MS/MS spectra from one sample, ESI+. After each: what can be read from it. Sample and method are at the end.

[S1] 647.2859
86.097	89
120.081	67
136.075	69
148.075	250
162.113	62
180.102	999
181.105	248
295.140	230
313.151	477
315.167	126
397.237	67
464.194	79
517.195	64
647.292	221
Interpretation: By mass alone: 162.113 C7H16NO3+, 120.081 C8H10N+, 86.097 C5H12N+. Observed at 4.6 min.

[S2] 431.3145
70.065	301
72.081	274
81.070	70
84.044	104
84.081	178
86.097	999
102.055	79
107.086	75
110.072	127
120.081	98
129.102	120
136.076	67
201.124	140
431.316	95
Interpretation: By mass alone: 136.076 C8H10NO+, 120.081 C8H10N+, 107.086 C8H11+, 102.055 C4H8NO2+, 86.097 C5H12N+, 84.081 C5H10N+, 84.044 C4H6NO+, 81.070 C6H9+, 72.081 C4H10N+, 70.065 C4H8N+. Commonly read as 86.097 (leucine or isoleucine immonium), 84.081 (lysine or pipecolate immonium), 70.065 (proline immonium), though other structures fit. Observed at 2.9 min.

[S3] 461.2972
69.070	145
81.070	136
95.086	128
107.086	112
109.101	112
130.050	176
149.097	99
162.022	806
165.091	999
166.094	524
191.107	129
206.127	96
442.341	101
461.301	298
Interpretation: By mass alone: 149.097 C10H13O+, 130.050 C5H8NO3+, 109.101 C8H13+, 107.086 C8H11+, 95.086 C7H11+, 81.070 C6H9+, 69.070 C5H9+. Observed at 7.9 min.

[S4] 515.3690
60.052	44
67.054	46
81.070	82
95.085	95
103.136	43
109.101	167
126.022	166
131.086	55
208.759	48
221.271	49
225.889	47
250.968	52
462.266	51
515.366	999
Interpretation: By mass alone: 131.086 C10H11+, 109.101 C8H13+, 95.085 C7H11+, 81.070 C6H9+, 67.054 C5H7+. Observed at 5.2 min.

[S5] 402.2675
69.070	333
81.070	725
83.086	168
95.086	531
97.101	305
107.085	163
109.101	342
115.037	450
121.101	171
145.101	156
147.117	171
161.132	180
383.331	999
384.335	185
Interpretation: C21H40NO4S+; most likely C21H39NO4S as [M+H]+. No structure assigned. Estimated probability 0.90. Observed at 6.0 min.
Annotated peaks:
m/z 161.132 C12H17+
m/z 147.117 C11H15+
m/z 145.101 C11H13+
m/z 121.101 C9H13+
m/z 109.101 C8H13+
m/z 107.085 C8H11+
m/z 97.101 C7H13+
m/z 95.086 C7H11+
m/z 83.086 C6H11+
m/z 81.070 C6H9+
m/z 69.070 C5H9+
Candidates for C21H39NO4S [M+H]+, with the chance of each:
4-(2-amino-2-carboxyethyl)sulfanyloctadec-5-enoic acid, CCCCCCCCCCCCC=CC(CCC(=O)O)SCC(N)C(=O)O 0.34
CCCCCCCCC=CCCCCCC(CC(=O)O)SCC(N)C(=O)O (in silico) 0.04
not listed 0.62

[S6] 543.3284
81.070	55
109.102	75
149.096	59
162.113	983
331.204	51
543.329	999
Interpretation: Ion formula C30H48NaO7+; adduct and structure open. This ion alone may not settle the call. Observed at 5.3 min.

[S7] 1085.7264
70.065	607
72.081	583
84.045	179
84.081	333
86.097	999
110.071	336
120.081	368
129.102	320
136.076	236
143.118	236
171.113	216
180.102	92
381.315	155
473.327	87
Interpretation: By mass alone: 143.118 C7H15N2O+, 136.076 C8H10NO+, 120.081 C8H10N+, 110.071 C5H8N3+, 86.097 C5H12N+, 84.081 C5H10N+, 84.045 C4H6NO+, 72.081 C4H10N+, 70.065 C4H8N+. Commonly read as 136.076 (tyrosine immonium), 120.081 (phenylalanine immonium), 110.071 (histidine immonium), though other structures fit. Observed at 4.4 min.

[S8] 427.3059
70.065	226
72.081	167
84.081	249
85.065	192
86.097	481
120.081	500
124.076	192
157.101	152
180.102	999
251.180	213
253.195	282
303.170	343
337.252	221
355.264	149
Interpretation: By mass alone: 157.101 C12H13+, 124.076 C7H10NO+, 120.081 C8H10N+, 86.097 C5H12N+, 85.065 C5H9O+, 84.081 C5H10N+, 72.081 C4H10N+, 70.065 C4H8N+. Commonly read as 120.081 (phenylalanine immonium), 86.097 (leucine or isoleucine immonium), 84.081 (lysine or pipecolate immonium), though other structures fit. Ranked ion formulas (unconfirmed): C25H39N4O2+ (score 0.09, explains 90%). Observed at 3.2 min.

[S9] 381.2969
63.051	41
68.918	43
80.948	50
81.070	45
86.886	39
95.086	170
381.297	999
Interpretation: C21H42NaO4+; most likely C21H42O4 as [M+Na]+. No structure assigned. Likely class: Fatty Acyls. This ion alone may not settle the call. Estimated probability 0.89. Observed at 6.3 min.
Annotated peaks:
m/z 381.297 C21H42NaO4+ precursor
m/z 95.086 C7H11+
m/z 81.070 C6H9+

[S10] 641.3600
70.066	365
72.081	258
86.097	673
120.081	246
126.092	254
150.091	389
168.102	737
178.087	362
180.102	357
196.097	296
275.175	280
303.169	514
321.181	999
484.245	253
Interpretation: Possibly a dimer of the ion at 321.181. By mass alone: 126.092 C7H12NO+, 120.081 C8H10N+, 86.097 C5H12N+, 72.081 C4H10N+, 70.066 C4H8N+. Commonly read as 120.081 (phenylalanine immonium), 86.097 (leucine or isoleucine immonium), 70.066 (proline immonium), though other structures fit. Observed at 3.7 min.

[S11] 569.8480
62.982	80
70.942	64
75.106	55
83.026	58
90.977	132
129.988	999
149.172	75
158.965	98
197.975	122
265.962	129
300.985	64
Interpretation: Likely inorganic or metal-containing ion. Estimated probability 0.80. Observed at 9.3 min.

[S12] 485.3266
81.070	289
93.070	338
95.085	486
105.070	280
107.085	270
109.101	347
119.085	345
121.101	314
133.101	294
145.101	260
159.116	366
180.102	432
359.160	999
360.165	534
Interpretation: Ion formula C30H45O5+; adduct and structure open. Estimated probability 0.96. Observed at 4.3 min.
Annotated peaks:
m/z 159.116 C12H15+
m/z 145.101 C11H13+
m/z 133.101 C10H13+
m/z 121.101 C9H13+
m/z 119.085 C9H11+
m/z 109.101 C8H13+
m/z 107.085 C8H11+
m/z 105.070 C8H9+
m/z 95.085 C7H11+
m/z 93.070 C7H9+
m/z 81.070 C6H9+

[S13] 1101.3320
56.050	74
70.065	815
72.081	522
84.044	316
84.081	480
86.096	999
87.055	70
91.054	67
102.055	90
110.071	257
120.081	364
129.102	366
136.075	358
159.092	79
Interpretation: By mass alone: 159.092 C10H11N2+, 129.102 C6H13N2O+, 120.081 C8H10N+, 110.071 C5H8N3+, 102.055 C4H8NO2+, 91.054 C7H7+, 87.055 C3H7N2O+, 86.096 C5H12N+, 84.081 C5H10N+, 84.044 C4H6NO+, 72.081 C4H10N+, 70.065 C4H8N+, 56.050 C3H6N+. Commonly read as 120.081 (phenylalanine immonium), 110.071 (histidine immonium), 86.096 (leucine or isoleucine immonium), though other structures fit. Observed at 4.8 min.

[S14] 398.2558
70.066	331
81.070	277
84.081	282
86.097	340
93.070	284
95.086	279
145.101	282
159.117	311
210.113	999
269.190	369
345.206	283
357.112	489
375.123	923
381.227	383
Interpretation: By mass alone: 159.117 C12H15+, 145.101 C11H13+, 95.086 C7H11+, 93.070 C7H9+, 86.097 C5H12N+, 84.081 C5H10N+, 81.070 C6H9+, 70.066 C4H8N+. Commonly read as 86.097 (leucine or isoleucine immonium), 84.081 (lysine or pipecolate immonium), 70.066 (proline immonium), though other structures fit. Observed at 3.5 min.

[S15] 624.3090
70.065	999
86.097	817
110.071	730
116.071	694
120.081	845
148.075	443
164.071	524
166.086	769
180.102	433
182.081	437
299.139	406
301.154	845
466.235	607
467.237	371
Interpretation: By mass alone: 120.081 C8H10N+, 116.071 C5H10NO2+, 110.071 C5H8N3+, 86.097 C5H12N+, 70.065 C4H8N+. Commonly read as 120.081 (phenylalanine immonium), 110.071 (histidine immonium), 86.097 (leucine or isoleucine immonium), though other structures fit. Observed at 4.0 min.

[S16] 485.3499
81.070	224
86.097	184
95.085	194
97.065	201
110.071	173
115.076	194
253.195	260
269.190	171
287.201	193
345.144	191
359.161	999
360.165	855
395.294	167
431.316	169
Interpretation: By mass alone: 115.076 C6H11O2+, 97.065 C6H9O+, 95.085 C7H11+, 86.097 C5H12N+, 81.070 C6H9+. Commonly read as 86.097 (leucine or isoleucine immonium), though other structures fit. Observed at 3.7 min.

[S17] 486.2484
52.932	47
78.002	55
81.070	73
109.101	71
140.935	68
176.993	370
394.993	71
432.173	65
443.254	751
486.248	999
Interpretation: By mass alone: 109.101 C8H13+, 81.070 C6H9+. Observed at 6.5 min.

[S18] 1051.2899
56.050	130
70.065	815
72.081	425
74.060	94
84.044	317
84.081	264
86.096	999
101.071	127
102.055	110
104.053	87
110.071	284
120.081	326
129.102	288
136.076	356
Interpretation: By mass alone: 120.081 C8H10N+, 110.071 C5H8N3+, 102.055 C4H8NO2+, 101.071 C4H9N2O+, 86.096 C5H12N+, 84.081 C5H10N+, 84.044 C4H6NO+, 74.060 C3H8NO+, 72.081 C4H10N+, 70.065 C4H8N+, 56.050 C3H6N+. Commonly read as 120.081 (phenylalanine immonium), 110.071 (histidine immonium), 86.096 (leucine or isoleucine immonium), though other structures fit. Observed at 4.6 min.

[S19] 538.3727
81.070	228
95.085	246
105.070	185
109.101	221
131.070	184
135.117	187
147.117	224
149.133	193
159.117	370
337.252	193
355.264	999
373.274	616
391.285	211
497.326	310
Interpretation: C30H52NO7+; most likely C30H48O7 as [M+NH4]+. No structure assigned. Estimated probability 0.88. Observed at 5.3 min.
Annotated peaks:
m/z 391.285 C24H39O4+
m/z 373.274 C24H37O3+
m/z 159.117 C12H15+
m/z 149.133 C11H17+
m/z 147.117 C11H15+
m/z 135.117 C10H15+
m/z 131.070 C6H11O3+
m/z 109.101 C8H13+
m/z 105.070 C8H9+
m/z 95.085 C7H11+
m/z 81.070 C6H9+

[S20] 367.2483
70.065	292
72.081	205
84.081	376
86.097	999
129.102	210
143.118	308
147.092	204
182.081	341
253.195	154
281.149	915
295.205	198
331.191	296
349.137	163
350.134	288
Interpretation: By mass alone: 147.092 C9H11N2+, 143.118 C7H15N2O+, 129.102 C6H13N2O+, 86.097 C5H12N+, 84.081 C5H10N+, 72.081 C4H10N+, 70.065 C4H8N+. Commonly read as 86.097 (leucine or isoleucine immonium), 84.081 (lysine or pipecolate immonium), 70.065 (proline immonium), though other structures fit. Observed at 2.2 min.

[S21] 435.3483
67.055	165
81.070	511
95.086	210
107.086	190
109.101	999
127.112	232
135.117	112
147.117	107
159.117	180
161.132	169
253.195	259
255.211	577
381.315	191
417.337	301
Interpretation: C27H47O4+; most likely C27H46O4 as [M+H]+. No structure assigned. Estimated probability 0.80. Observed at 5.4 min.
Annotated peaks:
m/z 417.337 C27H45O3+ (H2O lost)
m/z 381.315 C27H41O+ (3 H2O lost)
m/z 161.132 C12H17+
m/z 159.117 C12H15+
m/z 147.117 C11H15+
m/z 135.117 C10H15+
m/z 127.112 C8H15O+
m/z 109.101 C8H13+
m/z 107.086 C8H11+
m/z 95.086 C7H11+
m/z 81.070 C6H9+
m/z 67.055 C5H7+

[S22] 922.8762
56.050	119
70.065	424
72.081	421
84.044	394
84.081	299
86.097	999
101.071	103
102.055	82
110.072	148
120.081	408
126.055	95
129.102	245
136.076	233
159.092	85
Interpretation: By mass alone: 159.092 C10H11N2+, 126.055 C6H8NO2+, 120.081 C8H10N+, 102.055 C4H8NO2+, 101.071 C4H9N2O+, 86.097 C5H12N+, 84.081 C5H10N+, 84.044 C4H6NO+, 72.081 C4H10N+, 70.065 C4H8N+, 56.050 C3H6N+. Commonly read as 120.081 (phenylalanine immonium), 86.097 (leucine or isoleucine immonium), 84.081 (lysine or pipecolate immonium), though other structures fit. Observed at 5.0 min.

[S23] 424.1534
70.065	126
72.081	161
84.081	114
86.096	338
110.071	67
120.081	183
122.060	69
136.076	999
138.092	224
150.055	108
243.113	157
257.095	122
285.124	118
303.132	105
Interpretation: By mass alone: 138.092 C8H12NO+, 136.076 C8H10NO+, 120.081 C8H10N+, 110.071 C5H8N3+, 86.096 C5H12N+, 84.081 C5H10N+, 72.081 C4H10N+, 70.065 C4H8N+. Commonly read as 136.076 (tyrosine immonium), 120.081 (phenylalanine immonium), 86.096 (leucine or isoleucine immonium), though other structures fit. Ranked ion formulas (unconfirmed): C19H26N3O6S+ (score 0.45, explains 95%). Observed at 3.0 min.

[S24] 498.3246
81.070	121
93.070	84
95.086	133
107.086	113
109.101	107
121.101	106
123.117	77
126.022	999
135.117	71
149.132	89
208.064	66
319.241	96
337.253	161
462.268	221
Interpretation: Ion formula probably C27H48NO5S+. Estimated probability 0.55. Observed at 5.9 min.
Annotated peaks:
m/z 337.253 C24H33O+
m/z 319.241 C24H31+
m/z 208.064 C7H14NO4S+
m/z 149.132 C11H17+
m/z 135.117 C10H15+
m/z 126.022 C2H8NO3S+
m/z 123.117 C9H15+
m/z 121.101 C9H13+
m/z 109.101 C8H13+
m/z 107.086 C8H11+
m/z 95.086 C7H11+
m/z 93.070 C7H9+
m/z 81.070 C6H9+
Candidates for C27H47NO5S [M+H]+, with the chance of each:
CC(CCC(=O)NCCS(=O)(=O)O)C1CCC2C3CC(C)C4CC(O)CCC4(C)C3CCC12C 0.05
CC1CCC2(C)C(C1)CC(O)C1C2CCC2(C)C(C(C)CCC(=O)NCCS(=O)(=O)O)CCC12 0.04
COC1CCC2(C)C(CCC3C2CCC2(C)C(C(C)CCC(=O)NCCS(=O)(=O)O)CCC32)C1 (in silico) 0.04
CC1CC2CC(O)CCC2(C)C2CCC3(C)C(C(C)CCC(=O)NCCS(=O)(=O)O)CCC3C12 (in silico) 0.04
CC(CCC(=O)NCCS(=O)(=O)O)C1CCC2C1(C)CCC1C3(C)CCCCC3CC(O)C12C 0.04
not listed 0.79
